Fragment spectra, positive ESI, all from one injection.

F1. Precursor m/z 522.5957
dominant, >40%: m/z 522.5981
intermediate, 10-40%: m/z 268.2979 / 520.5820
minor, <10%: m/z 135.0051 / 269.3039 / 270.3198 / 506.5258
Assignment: Composition C36H76N+; not identified further. A better scan would help confirm this. Retention time: 12.3 min.

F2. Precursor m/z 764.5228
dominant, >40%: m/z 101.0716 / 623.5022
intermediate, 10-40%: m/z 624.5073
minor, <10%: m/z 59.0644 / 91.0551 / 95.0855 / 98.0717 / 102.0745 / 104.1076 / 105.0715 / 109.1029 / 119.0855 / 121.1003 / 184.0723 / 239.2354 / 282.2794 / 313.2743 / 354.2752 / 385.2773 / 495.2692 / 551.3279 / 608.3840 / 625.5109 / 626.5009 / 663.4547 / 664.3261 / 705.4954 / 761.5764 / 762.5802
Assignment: Composition C43H75NO8P+; not identified further. Retention time: 11.8 min.

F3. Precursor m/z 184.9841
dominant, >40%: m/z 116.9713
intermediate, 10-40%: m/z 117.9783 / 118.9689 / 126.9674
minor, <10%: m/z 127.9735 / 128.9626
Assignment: Likely inorganic or metal-containing ion. Confidence 0.80. Retention time: 11.6 min.

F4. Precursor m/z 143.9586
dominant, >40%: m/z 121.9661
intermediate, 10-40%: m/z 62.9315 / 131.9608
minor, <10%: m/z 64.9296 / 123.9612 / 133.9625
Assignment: Likely inorganic or metal-containing ion. Confidence 0.80. Retention time: 12.3 min.

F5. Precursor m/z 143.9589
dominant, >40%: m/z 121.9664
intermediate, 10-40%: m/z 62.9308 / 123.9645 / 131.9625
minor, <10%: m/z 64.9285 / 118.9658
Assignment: Likely inorganic or metal-containing ion. Confidence 0.80. Retention time: 12.1 min.

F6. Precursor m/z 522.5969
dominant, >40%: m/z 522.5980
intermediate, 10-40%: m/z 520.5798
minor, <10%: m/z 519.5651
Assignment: Composition C36H76N+; not identified further. Retention time: 12.9 min.

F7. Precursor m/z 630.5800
dominant, >40%: m/z 257.2263 [C19H29+] / 274.2531 [C19H32N+]
intermediate, 10-40%: m/z 81.0705 [C6H9+] / 145.1010 [C11H13+] / 179.1789 [C13H23+] / 258.2298 / 275.2402 / 292.2621 / 338.3418 [C22H44NO+] / 434.4005 [C28H52NO2+] / 594.5593 [C41H72NO+ (loss of 2 H2O)] / 612.5686 / 627.5555
minor, <10%: m/z 93.0702 [C7H9+] / 95.0878 / 105.0700 [C8H9+] / 109.1016 [C8H13+] / 121.1017 [C9H13+] / 123.1188 / 131.0870 / 133.1016 [C10H13+] / 134.0989 / 136.1137 / 147.1140 / 149.1318 [C11H17+] / 159.1161 [C12H15+] / 173.1379 / 187.1473 [C14H19+] / 231.2124 / 276.2425 / 293.2638 / 595.5635 / 613.5416 / 613.5822 / 628.5674 / 628.7665
Assignment: Tentatively the lipid Cer 41:4;O2 (C41H75NO3, [M+H]+). Confidence 0.60. Retention time: 12.2 min.

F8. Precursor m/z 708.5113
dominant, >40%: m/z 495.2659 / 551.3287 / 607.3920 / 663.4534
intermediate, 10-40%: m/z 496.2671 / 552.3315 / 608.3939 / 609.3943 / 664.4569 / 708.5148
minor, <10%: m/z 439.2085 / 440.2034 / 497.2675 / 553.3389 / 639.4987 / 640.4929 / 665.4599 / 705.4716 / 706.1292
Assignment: Losses from the precursor: C2H7N to 663.4534. Tentative formulas, best first: C44H71NO4P+ 0.09. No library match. Retention time: 11.8 min.

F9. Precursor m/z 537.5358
dominant, >40%: m/z 282.2788 [C18H36NO+]
intermediate, 10-40%: m/z 281.2948 [C18H37N2+] / 283.2835 / 299.3058 [C18H39N2O+]
minor, <10%: m/z 254.2455 / 282.2202 / 284.2861 / 300.3077 / 310.3143 / 535.3270 / 537.5353 [precursor]
Assignment: [M+H]+ of C34H68N2O2; a weak lead is N-[2-(hexadecanoylamino)ethyl]hexadecanamide, CCCCCCCCCCCCCCCC(=O)NCCNC(=O)CCCCCCCCCCCCCCC or something close to it. Likely class: Fatty Acyls. Confidence 0.68. Retention time: 12.0 min.
Possible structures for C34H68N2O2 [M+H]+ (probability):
  0.68 N-[2-(hexadecanoylamino)ethyl]hexadecanamide, CCCCCCCCCCCCCCCC(=O)NCCNC(=O)CCCCCCCCCCCCCCC
  0.32 none of these

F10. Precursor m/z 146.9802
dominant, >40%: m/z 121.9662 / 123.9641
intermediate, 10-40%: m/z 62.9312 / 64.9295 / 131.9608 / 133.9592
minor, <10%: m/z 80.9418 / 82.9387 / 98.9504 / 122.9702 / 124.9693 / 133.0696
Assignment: Likely inorganic or metal-containing ion. Confidence 0.80. Retention time: 13.1 min.

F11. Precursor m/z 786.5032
dominant, >40%: m/z 645.4847 [C41H66NaO4+] / 649.5186 [C41H70NaO4+]
intermediate, 10-40%: m/z 120.9660 / 164.0086 [C2H8NNaO4P+] / 264.2691 [C18H34N+] / 623.5029 / 646.4872 / 650.5223 / 743.4612 [C41H69NaO8P+ (loss of C2H5N)] / 786.5057 [precursor]
minor, <10%: m/z 81.0716 / 107.0851 / 109.1038 / 121.0999 / 131.0845 / 145.9987 / 161.1320 / 182.0186 / 184.0769 / 247.2410 / 265.2590 / 282.2797 / 339.2888 [C21H39O3+] / 354.2769 / 385.2794 / 415.2236 / 487.2217 / 603.5933 / 624.5089 / 625.5159 / 647.4945 / 651.5270 / 663.4943 / 743.3508 / 744.4670 / 783.8650
Assignment: Tentative composition C43H74NNaO8P+. Likely class: Glycerophospholipids. Confidence 0.74. Retention time: 11.7 min.

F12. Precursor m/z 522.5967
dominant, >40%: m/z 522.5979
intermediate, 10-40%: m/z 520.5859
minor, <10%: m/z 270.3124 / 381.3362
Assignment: Composition C36H76N+; not identified further. A better scan would help confirm this. Retention time: 12.4 min.

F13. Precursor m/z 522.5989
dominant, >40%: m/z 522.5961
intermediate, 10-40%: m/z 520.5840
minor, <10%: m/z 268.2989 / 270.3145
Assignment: Ion C36H76N+, likely [M+H]+ of C36H75N; structure open. Retention time: 12.3 min.

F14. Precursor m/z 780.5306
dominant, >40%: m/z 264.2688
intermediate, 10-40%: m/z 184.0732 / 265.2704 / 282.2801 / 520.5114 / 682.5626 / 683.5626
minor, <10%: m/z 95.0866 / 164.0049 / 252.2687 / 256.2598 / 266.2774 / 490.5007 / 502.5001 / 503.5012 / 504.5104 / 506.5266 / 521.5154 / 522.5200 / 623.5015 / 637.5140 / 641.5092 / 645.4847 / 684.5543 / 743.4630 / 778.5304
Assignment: Formula: undetermined. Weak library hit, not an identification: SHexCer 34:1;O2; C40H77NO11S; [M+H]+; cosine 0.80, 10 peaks. Retention time: 11.3 min.

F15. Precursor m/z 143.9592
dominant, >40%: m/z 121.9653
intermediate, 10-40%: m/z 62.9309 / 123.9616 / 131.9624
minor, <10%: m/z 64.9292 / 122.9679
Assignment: Likely inorganic or metal-containing ion. Confidence 0.80. Retention time: 12.9 min.

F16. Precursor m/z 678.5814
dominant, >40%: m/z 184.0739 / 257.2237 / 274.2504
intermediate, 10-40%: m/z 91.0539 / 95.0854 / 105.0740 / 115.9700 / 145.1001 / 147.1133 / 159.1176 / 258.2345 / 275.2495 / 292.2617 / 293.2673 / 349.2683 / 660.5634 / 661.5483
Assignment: Fragments with one fitting formula: 147.1133 C6H15N2O2+, 95.0854 C7H11+, 91.0539 C7H7+. Formula: undetermined. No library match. Retention time: 11.3 min.

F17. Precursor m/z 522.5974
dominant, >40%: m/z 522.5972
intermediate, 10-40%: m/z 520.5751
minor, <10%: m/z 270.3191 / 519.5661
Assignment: Composition C36H76N+; not identified further. A better scan would help confirm this. Retention time: 11.7 min.

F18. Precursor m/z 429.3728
dominant, >40%: m/z 165.0902 [C10H13O2+]
intermediate, 10-40%: m/z 149.0980 / 164.0829 [C10H12O2+•] / 166.0955 / 177.0918 [C11H13O2+] / 191.1062 [C12H15O2+] / 205.1211
minor, <10%: m/z 121.0640 / 121.1056 / 135.0794 / 136.0897 / 137.0958 [C9H13O+] / 149.1352 / 159.1153 / 163.1096 / 173.1334 / 175.1109 / 176.0824 / 178.0939 / 201.1280 / 206.1235 / 215.1427 / 219.1363 / 233.1572 / 411.3592 / 429.3719 [precursor]
Assignment: Ion C29H49O2+, likely [M+H]+ of C29H48O2; structure open. A better scan would help confirm this. Confidence 0.79. Retention time: 11.2 min.
Possible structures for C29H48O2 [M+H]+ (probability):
  0.17 Cc1c(C)c2c(c(C)c1O)CCC(C)(C=CCC(C)CCCC(C)CCCC(C)C)O2
  0.05 Cc1c(C)c2c(c(C)c1O)CCC(C)(CCCC(C)CCCC(C)CCC1CC1C)O2
  0.04 C=C(C)C(CCC(C)CCCC(C)C)CCC1(C)CCc2c(C)c(O)c(C)c(C)c2O1
  0.03 CCCCCCCCCCCCCC=CCC1(C)CCc2c(C)c(O)c(C)c(C)c2O1
  0.71 none of these

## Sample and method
Source given for the study: food metagenome
Instrument: maXis
Extract: ethanol-water (19:1)
Material: Herring_raw
Setting: solid material, frozen
Method: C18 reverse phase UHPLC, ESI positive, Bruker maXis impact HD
Data set: GFOP - Food - Beverage - Data set 1
Keywords: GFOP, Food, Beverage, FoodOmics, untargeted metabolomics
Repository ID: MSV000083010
